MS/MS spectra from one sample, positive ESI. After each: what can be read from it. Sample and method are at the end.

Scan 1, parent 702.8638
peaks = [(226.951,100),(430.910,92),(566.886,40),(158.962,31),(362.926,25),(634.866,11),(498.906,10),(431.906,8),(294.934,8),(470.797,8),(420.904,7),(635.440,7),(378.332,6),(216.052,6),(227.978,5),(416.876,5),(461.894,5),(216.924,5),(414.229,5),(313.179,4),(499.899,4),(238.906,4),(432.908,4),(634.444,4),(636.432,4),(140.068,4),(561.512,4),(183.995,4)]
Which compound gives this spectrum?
Likely salt cluster ion: C10H6O16F6Na9+. Estimated probability 0.91. Retention time: 14.7 min.

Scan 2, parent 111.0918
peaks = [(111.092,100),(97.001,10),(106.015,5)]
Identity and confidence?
The ion is C6H11N2+. This scan alone may not settle the call. Retention time: 14.6 min.

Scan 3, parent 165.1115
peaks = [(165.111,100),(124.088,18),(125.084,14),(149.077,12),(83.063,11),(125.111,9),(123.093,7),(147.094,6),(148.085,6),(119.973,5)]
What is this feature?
Ion formula probably C8H13N4+. This scan alone may not settle the call. Retention time: 14.6 min.

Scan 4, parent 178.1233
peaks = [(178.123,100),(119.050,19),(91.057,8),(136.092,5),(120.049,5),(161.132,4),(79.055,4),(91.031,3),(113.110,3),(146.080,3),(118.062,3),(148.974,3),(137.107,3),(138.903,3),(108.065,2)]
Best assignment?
Ion formula probably C11H16NO+. Retention time: 14.6 min.

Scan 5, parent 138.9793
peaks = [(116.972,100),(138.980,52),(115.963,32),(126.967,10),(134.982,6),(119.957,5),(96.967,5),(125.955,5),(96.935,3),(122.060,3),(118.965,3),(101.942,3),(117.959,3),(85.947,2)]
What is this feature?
Likely inorganic or metal-containing ion. Estimated probability 0.80. Retention time: 14.7 min.

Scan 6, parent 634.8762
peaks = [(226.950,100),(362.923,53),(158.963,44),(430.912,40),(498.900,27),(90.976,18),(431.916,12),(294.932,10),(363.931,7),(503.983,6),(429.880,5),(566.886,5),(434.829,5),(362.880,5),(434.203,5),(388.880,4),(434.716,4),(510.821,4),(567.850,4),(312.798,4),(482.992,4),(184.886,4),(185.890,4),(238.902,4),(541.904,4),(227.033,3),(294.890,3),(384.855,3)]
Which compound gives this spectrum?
Likely inorganic or metal-containing ion. Estimated probability 0.80. Retention time: 14.7 min.

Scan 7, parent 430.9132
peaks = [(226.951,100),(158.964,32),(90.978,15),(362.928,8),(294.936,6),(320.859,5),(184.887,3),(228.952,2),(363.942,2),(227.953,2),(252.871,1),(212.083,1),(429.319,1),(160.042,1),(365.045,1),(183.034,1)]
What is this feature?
Likely inorganic or metal-containing ion. Estimated probability 0.80. Retention time: 14.6 min.

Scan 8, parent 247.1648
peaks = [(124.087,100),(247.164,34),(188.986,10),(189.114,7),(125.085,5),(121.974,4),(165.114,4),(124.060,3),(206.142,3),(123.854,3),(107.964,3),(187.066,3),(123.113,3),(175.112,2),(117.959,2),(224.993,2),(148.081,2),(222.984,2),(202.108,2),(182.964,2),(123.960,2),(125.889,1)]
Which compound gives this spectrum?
The ion is C12H19N6+. This scan alone may not settle the call. Estimated probability 0.97. Retention time: 14.7 min.
Peaks: 124.087 = C6H10N3+ | 189.114 = C10H13N4+ | 247.164 = C12H19N6+ precursor

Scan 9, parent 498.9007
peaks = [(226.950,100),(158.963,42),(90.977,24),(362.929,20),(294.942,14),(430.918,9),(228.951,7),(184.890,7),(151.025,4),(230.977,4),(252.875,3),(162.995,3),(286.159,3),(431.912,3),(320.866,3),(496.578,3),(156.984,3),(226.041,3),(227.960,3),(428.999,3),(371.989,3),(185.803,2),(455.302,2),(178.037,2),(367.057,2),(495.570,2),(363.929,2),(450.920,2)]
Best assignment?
Likely inorganic or metal-containing ion. Estimated probability 0.80. Retention time: 14.6 min.

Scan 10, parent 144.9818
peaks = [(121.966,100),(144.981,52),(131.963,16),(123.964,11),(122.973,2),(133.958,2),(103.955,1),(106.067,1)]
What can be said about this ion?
Likely inorganic or metal-containing ion. Estimated probability 0.80. Retention time: 14.6 min.

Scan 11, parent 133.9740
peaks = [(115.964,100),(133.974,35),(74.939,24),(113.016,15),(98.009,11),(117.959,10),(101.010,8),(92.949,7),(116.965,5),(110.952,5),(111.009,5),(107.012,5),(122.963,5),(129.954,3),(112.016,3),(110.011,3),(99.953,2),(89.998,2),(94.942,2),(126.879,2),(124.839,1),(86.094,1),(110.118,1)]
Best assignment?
Likely inorganic or metal-containing ion. Estimated probability 0.80. Retention time: 14.7 min.

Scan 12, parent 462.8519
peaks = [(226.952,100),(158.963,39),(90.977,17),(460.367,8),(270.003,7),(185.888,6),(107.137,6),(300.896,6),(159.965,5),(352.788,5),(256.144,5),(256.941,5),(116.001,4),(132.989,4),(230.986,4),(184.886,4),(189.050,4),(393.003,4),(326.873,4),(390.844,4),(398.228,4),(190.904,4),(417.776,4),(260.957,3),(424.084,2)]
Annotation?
Likely inorganic or metal-containing ion. Estimated probability 0.80. Retention time: 14.6 min.

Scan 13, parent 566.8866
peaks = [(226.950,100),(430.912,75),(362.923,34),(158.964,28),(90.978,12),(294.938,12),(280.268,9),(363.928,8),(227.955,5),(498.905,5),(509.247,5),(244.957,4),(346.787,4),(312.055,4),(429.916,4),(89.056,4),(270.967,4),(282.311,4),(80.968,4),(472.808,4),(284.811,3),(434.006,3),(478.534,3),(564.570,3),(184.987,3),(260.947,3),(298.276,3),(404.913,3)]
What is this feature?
Likely inorganic or metal-containing ion. Estimated probability 0.80. Retention time: 14.6 min.

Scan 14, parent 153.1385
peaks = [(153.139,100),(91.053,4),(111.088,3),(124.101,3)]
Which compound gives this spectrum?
Ion formula probably C9H17N2+. Retention time: 14.6 min.

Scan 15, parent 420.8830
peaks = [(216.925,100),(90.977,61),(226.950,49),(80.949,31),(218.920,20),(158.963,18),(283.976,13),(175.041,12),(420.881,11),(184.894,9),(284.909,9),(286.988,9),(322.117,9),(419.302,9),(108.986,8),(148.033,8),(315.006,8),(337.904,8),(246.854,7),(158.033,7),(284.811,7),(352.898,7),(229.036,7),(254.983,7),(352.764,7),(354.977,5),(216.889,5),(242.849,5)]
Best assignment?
Likely inorganic or metal-containing ion. Estimated probability 0.80. Retention time: 14.6 min.

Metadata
Mass spectrometer: maXis
Run details: run type: blank
Project: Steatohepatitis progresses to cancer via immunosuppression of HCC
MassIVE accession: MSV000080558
